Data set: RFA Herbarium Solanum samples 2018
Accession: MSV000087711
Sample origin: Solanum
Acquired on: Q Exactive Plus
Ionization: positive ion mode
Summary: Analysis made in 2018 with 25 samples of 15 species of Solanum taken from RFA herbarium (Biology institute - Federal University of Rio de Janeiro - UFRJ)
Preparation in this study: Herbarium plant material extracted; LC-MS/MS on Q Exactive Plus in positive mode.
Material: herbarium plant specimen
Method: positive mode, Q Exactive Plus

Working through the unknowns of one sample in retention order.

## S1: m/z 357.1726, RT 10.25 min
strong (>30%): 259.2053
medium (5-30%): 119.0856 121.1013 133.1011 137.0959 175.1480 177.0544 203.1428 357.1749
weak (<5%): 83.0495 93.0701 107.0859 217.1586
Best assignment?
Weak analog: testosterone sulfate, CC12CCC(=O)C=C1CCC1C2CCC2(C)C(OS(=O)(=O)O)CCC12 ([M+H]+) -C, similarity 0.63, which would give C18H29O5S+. Formula candidates: C18H29O5S+, score 0.76. If C18H29O5S+: fragments: 259.2053 C18H27O+, 203.1428 C14H19O+, 177.0544 C10H9O3+, 175.1480 C13H19+, 137.0959 C9H13O+, 133.1011 C10H13+, 121.1013 C9H13+, 119.0856 C9H11+, 107.0859 C8H11+, 83.0495 C5H7O+.

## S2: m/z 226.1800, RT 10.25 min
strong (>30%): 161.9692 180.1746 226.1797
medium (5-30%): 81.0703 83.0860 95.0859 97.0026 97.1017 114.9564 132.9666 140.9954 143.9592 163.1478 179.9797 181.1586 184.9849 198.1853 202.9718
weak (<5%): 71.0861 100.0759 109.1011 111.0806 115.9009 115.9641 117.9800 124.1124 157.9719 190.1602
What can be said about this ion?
Tentative composition C13H24NO2+.

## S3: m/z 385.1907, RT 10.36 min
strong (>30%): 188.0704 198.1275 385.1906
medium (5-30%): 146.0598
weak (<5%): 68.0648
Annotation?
Likely formula C25H24N2O2 ([M+H]+, ion C25H25N2O2+). (p = 0.78).
Peaks:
- 146.0598: C9H8NO+
- 188.0704: C11H10NO2+ loss of C14H15N
- 198.1275: C14H16N+ loss of C11H9NO2
- 385.1906: C25H25N2O2+ (precursor)
Candidates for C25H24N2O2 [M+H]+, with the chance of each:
- 2-(dibenzylamino)-3-(1H-indol-3-yl)propanoic acid, O=C(O)C(Cc1c[nH]c2ccccc12)N(Cc1ccccc1)Cc1ccccc1: 0.21
- other: 0.79

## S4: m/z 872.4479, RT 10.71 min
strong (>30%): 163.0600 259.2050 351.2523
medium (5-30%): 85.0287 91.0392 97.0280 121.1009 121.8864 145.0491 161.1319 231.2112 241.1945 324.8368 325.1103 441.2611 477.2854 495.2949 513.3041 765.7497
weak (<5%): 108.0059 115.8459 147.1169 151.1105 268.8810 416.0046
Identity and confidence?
By mass alone: 163.0600 C6H11O5+, 121.1009 C9H13+, 97.0280 C5H5O2+, 91.0392 C3H7O3+, 85.0287 C4H5O2+. Often a marker: 163.0600 (hexose oxonium); isomers are possible.

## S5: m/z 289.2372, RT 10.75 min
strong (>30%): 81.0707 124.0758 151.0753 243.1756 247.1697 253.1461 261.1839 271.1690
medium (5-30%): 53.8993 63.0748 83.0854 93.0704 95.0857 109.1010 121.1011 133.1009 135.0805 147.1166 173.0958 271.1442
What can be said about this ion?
Tentative composition C16H33O4+. This ion alone may not settle the call.

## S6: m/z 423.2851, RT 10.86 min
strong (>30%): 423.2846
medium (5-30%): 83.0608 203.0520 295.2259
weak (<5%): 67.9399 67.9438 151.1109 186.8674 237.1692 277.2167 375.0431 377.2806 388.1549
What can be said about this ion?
Tentative composition C23H39N2O5+. (p = 0.70).
Peaks:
- 83.0608: C4H7N2+
- 151.1109: C10H15O+
- 237.1692: C11H25O5+ loss of C12H14N2
- 277.2167: C18H29O2+ loss of C5H10N2O3
- 295.2259: C18H31O3+ loss of C5H8N2O2
- 377.2806: C22H37N2O3+ loss of CH2O2
- 423.2846: C23H39N2O5+ (precursor)

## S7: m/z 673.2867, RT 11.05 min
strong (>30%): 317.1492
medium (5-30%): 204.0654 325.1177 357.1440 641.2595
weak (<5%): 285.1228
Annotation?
Formula candidates: C23H48F2N4O14P+, score 0.88; C36H41N4O9+, score 0.12. If C23H48F2N4O14P+: fragment formulas: 641.2595 C22H44F2N4O13P+, 357.1440 C19H21N2O5+, 317.1492 C17H21N2O4+, 285.1228 C16H17N2O3+, 204.0654 C11H10NO3+. Neutral losses: CH4O to 641.2595.

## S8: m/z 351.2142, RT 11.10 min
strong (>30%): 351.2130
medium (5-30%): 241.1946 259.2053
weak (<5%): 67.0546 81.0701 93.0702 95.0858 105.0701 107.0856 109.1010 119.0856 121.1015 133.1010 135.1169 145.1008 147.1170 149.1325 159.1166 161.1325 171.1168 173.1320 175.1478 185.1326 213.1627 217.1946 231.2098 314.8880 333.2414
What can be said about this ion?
Tentative composition C18H32NaO5+. This spectrum alone may not be enough to confirm it. (p = 0.56).
Peaks:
- 67.0546: C5H7+
- 81.0701: C6H9+
- 93.0702: C7H9+
- 95.0858: C7H11+
- 105.0701: C8H9+
- 107.0856: C8H11+
- 119.0856: C9H11+
- 121.1015: C9H13+
- 133.1010: C10H13+
- 135.1169: C10H15+
- 145.1008: C11H13+
- 147.1170: C11H15+
- 149.1325: C11H17+
- 159.1166: C12H15+ loss of C6H17NaO5
- 161.1325: C12H17+ loss of C6H15NaO5
- 171.1168: C13H15+ loss of C5H17NaO5
- 173.1320: C13H17+ loss of C5H15NaO5
- 175.1478: C13H19+ loss of C5H13NaO5
- 185.1326: C14H17+ loss of C4H15NaO5
- 217.1946: C16H25+ loss of C2H7NaO5
- 231.2098: C17H27+ loss of CH5NaO5
- 259.2053: C18H27O+ loss of H5NaO4
- 351.2130: C18H32NaO5+ (precursor)

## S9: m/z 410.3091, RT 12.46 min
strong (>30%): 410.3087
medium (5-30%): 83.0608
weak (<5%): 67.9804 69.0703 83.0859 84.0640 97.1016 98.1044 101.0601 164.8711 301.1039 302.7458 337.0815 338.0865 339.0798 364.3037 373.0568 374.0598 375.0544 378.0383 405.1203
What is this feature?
By mass alone: 101.0601 C5H9O2+, 97.1016 C7H13+, 83.0859 C6H11+, 83.0608 C4H7N2+, 69.0703 C5H9+.

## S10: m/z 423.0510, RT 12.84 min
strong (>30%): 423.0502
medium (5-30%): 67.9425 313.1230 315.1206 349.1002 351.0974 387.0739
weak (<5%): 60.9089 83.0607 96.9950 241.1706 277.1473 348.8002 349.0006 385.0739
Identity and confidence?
Neutral losses: HCl to 387.0739. By mass alone: 83.0607 C4H7N2+.

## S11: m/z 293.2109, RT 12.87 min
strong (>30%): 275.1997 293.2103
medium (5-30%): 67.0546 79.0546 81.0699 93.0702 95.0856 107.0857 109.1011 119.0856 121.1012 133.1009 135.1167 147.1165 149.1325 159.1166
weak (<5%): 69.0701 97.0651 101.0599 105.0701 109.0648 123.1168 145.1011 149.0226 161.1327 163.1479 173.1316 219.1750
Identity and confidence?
Likely formula C18H28O3 ([M+H]+, ion C18H29O3+). (p = 0.76).
Peaks:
- 67.0546: C5H7+
- 69.0701: C5H9+
- 79.0546: C6H7+
- 81.0699: C6H9+
- 93.0702: C7H9+
- 95.0856: C7H11+ loss of C11H18O3
- 97.0651: C6H9O+ loss of C12H20O2
- 101.0599: C5H9O2+ loss of C13H20O
- 105.0701: C8H9+ loss of C10H20O3
- 107.0857: C8H11+ loss of C10H18O3
- 109.0648: C7H9O+ loss of C11H20O2
- 109.1011: C8H13+ loss of C10H16O3
- 119.0856: C9H11+ loss of C9H18O3
- 121.1012: C9H13+ loss of C9H16O3
- 123.1168: C9H15+ loss of C9H14O3
- 133.1009: C10H13+ loss of C8H16O3
- 135.1167: C10H15+ loss of C8H14O3
- 145.1011: C11H13+ loss of C7H16O3
- 147.1165: C11H15+ loss of C7H14O3
- 149.1325: C11H17+ loss of C7H12O3
- 159.1166: C12H15+ loss of C6H14O3
- 161.1327: C12H17+ loss of C6H12O3
- 163.1479: C12H19+ loss of C6H10O3
- 173.1316: C13H17+ loss of C5H12O3
- 219.1750: C15H23O+ loss of C3H6O2
- 275.1997: C18H27O2+ loss of H2O
- 293.2103: C18H29O3+ (precursor)

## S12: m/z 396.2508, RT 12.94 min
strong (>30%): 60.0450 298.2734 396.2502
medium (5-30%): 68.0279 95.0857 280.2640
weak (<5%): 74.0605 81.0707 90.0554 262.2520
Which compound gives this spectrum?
A weak lead: SPBP 18:1;O3, C18H38NO6P, [M+H]+. (p = 0.51).
Peaks:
- 60.0450: C2H6NO+
- 74.0605: C3H8NO+
- 95.0857: C7H11+
- 298.2734: C18H36NO2+ loss of H3PO4
- 396.2502: C18H39NO6P+ (precursor)

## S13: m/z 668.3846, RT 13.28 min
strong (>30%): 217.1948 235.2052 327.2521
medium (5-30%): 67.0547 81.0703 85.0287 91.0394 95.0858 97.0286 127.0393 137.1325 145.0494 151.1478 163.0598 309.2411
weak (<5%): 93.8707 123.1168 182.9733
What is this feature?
Tentative composition C31H58NO14+.
Peaks:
- 67.0547: C5H7+
- 81.0703: C6H9+
- 85.0287: C4H5O2+
- 91.0394: C3H7O3+
- 95.0858: C7H11+
- 97.0286: C5H5O2+
- 127.0393: C6H7O3+
- 137.1325: C10H17+
- 145.0494: C6H9O4+
- 151.1478: C11H19+
- 163.0598: C6H11O5+
- 217.1948: C16H25+
- 235.2052: C16H27O+
- 327.2521: C19H35O4+

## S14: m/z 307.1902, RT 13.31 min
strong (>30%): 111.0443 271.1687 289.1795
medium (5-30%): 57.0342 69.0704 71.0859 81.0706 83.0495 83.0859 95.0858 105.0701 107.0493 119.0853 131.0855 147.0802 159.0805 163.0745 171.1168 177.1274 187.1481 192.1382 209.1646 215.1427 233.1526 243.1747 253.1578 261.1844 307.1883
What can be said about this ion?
A weak lead: FA 18:5;O2, C18H26O4, [M+H]+. (p = 0.55).
Peaks:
- 57.0342: C3H5O+
- 69.0704: C5H9+
- 71.0859: C5H11+
- 81.0706: C6H9+
- 83.0495: C5H7O+
- 83.0859: C6H11+
- 95.0858: C7H11+
- 105.0701: C8H9+
- 107.0493: C7H7O+
- 111.0443: C6H7O2+ loss of C12H20O2
- 119.0853: C9H11+ loss of C9H16O4
- 131.0855: C10H11+ loss of C8H16O4
- 147.0802: C10H11O+ loss of C8H16O3
- 159.0805: C11H11O+ loss of C7H16O3
- 163.0745: C10H11O2+ loss of C8H16O2
- 171.1168: C13H15+ loss of C5H12O4
- 177.1274: C12H17O+ loss of C6H10O3
- 187.1481: C14H19+ loss of C4H8O4
- 215.1427: C15H19O+ loss of C3H8O3
- 243.1747: C17H23O+ loss of CH2O2 + H2O
- 253.1578: C18H21O+ loss of 3 H2O
- 261.1844: C17H25O2+ loss of CH2O2
- 271.1687: C18H23O2+ loss of 2 H2O
- 289.1795: C18H25O3+ loss of H2O
- 307.1883: C18H27O4+ (precursor)

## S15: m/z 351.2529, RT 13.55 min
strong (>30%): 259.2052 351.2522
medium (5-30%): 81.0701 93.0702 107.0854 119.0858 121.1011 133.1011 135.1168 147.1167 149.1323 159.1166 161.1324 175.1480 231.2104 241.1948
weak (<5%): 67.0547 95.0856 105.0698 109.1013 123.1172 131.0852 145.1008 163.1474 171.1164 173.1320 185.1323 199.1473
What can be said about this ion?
Likely the lipid MG 18:4 (C21H34O4, [M+H]+). (p = 0.72).
Peaks:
- 67.0547: C5H7+
- 81.0701: C6H9+
- 93.0702: C7H9+
- 95.0856: C7H11+
- 105.0698: C8H9+
- 107.0854: C8H11+
- 109.1013: C8H13+
- 119.0858: C9H11+
- 121.1011: C9H13+
- 123.1172: C9H15+
- 131.0852: C10H11+
- 133.1011: C10H13+
- 135.1168: C10H15+
- 145.1008: C11H13+
- 147.1167: C11H15+
- 149.1323: C11H17+
- 159.1166: C12H15+ loss of C9H20O4
- 161.1324: C12H17+ loss of C9H18O4
- 163.1474: C12H19+ loss of C9H16O4
- 171.1164: C13H15+ loss of C8H20O4
- 173.1320: C13H17+ loss of C8H18O4
- 175.1480: C13H19+ loss of C8H16O4
- 185.1323: C14H17+ loss of C7H18O4
- 231.2104: C17H27+ loss of C4H8O4
- 241.1948: C18H25+ loss of C3H10O4
- 259.2052: C18H27O+ loss of C3H8O3
- 351.2522: C21H35O4+ (precursor)

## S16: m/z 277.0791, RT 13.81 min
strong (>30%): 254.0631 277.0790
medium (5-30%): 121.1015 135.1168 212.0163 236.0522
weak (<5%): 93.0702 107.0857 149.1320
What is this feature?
Not annotated.

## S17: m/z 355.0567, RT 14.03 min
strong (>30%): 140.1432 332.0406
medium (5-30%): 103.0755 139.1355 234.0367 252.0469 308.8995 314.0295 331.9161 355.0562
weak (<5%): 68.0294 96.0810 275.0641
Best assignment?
By mass alone: 140.1432 C9H18N+, 103.0755 C5H11O2+.

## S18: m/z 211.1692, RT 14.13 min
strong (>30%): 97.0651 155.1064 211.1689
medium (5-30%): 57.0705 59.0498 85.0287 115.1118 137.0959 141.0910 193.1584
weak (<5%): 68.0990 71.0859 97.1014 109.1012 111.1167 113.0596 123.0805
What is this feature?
Likely formula C13H22O2 ([M+H]+, ion C13H23O2+). Class: Organooxygen compounds. (p = 0.88).
Peaks:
- 57.0705: C4H9+ loss of C9H14O2
- 59.0498: C3H7O+ loss of C10H16O
- 85.0287: C4H5O2+ loss of C9H18
- 97.0651: C6H9O+ loss of C7H14O
- 97.1014: C7H13+ loss of C6H10O2
- 109.1012: C8H13+ loss of C5H10O2
- 115.1118: C7H15O+ loss of C6H8O
- 123.0805: C8H11O+ loss of C5H12O
- 137.0959: C9H13O+ loss of C4H10O
- 141.0910: C8H13O2+ loss of C5H10
- 155.1064: C9H15O2+ loss of C4H8
- 193.1584: C13H21O+ loss of H2O
- 211.1689: C13H23O2+ (precursor)

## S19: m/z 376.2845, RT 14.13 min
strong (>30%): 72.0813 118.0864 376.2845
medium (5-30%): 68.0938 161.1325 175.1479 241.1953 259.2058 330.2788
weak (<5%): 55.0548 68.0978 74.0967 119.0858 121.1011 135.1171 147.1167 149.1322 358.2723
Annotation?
Likely formula C23H37NO3 ([M+H]+, ion C23H38NO3+). Class: Carboxylic acids and derivatives. (p = 0.79).
Peaks:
- 72.0813: C4H10N+
- 118.0864: C5H12NO2+
- 121.1011: C9H13+
- 135.1171: C10H15+
- 147.1167: C11H15+
- 161.1325: C12H17+
- 175.1479: C13H19+
- 241.1953: C18H25+ loss of C5H13NO3
- 259.2058: C18H27O+ loss of C5H11NO2
- 330.2788: C22H36NO+ loss of CH2O2
- 376.2845: C23H38NO3+ (precursor)
